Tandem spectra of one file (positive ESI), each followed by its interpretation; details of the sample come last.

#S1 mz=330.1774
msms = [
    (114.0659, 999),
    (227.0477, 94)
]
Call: Low-mass fragments fit 114.0659 C4H8N3O+. Formula candidates: C13H24N5O5+ 0.39. Collision energy 20.

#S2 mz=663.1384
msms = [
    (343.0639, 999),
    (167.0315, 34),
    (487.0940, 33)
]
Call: Tentative composition C24H32NaO20+. Estimated probability 0.62. Collision energy 15.
Peak assignments: 343.0639: C12H16NaO10+

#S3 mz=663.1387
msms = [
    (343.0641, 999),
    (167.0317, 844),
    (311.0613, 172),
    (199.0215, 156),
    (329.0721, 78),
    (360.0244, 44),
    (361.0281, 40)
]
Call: Tentative composition C24H32NaO20+. Estimated probability 0.62. Collision energy 30.
Peak assignments: 167.0317: C6H8NaO4+ | 199.0215: C6H8NaO6+ | 311.0613: C10H15O11+ | 329.0721: C10H17O12+ | 343.0641: C12H16NaO10+

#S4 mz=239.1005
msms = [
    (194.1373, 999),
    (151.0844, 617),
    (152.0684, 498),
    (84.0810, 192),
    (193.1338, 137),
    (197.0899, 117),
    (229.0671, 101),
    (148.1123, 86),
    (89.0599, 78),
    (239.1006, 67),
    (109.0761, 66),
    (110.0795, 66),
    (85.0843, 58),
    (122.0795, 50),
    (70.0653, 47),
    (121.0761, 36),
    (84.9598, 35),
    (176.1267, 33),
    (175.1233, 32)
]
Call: Ion formula C9H16N2NaO4+; adduct and structure open. Possibly formed in the source. Estimated probability 0.99. Collision energy 40.
Peak assignments: 70.0653: C4H8N+ (C5H8NNaO4 lost) | 84.0810: C5H10N+ (C4H6NNaO4 lost) | 89.0599: C4H9O2+ (C5H7N2NaO2 lost) | 109.0761: C6H9N2+ (C3H7NaO4 lost) | 151.0844: C6H12N2NaO+ (C3H4O3 lost) | 152.0684: C6H11NNaO2+ (C3H5NO2 lost) | 197.0899: C7H14N2NaO3+ (C2H2O lost) | 239.1006: C9H16N2NaO4+ precursor

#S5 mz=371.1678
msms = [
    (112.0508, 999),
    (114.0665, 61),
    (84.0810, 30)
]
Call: Formula candidates: C14H23N6O6+ 0.54. The first would be C14H22N6O6 as [M+H]+. If C14H23N6O6+: fragments: 114.0665 C4H8N3O+, 112.0508 C4H6N3O+. Collision energy 40.

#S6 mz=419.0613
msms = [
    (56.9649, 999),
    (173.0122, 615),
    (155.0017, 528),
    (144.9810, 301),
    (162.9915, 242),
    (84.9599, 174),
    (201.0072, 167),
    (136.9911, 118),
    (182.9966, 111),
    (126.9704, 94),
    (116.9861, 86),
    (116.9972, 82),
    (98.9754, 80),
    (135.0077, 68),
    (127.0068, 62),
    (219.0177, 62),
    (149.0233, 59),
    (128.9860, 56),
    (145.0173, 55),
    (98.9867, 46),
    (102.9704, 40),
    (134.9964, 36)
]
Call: Reads as calcium adduct ion (CaC13H19N2O11+). Estimated probability 0.73. Collision energy 80.

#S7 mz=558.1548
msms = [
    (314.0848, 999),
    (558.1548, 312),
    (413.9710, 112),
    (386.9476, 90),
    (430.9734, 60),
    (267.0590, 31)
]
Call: Formula candidates: C26H28N3O9S+ 0.11. Collision energy 20.

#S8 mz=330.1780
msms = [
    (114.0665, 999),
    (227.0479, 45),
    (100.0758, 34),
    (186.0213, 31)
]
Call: Low-mass fragments fit 114.0665 C4H8N3O+. Formula candidates: C13H24N5O5+ 0.13. Collision energy 40.

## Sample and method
Source given for the study: Homo sapiens
Dataset: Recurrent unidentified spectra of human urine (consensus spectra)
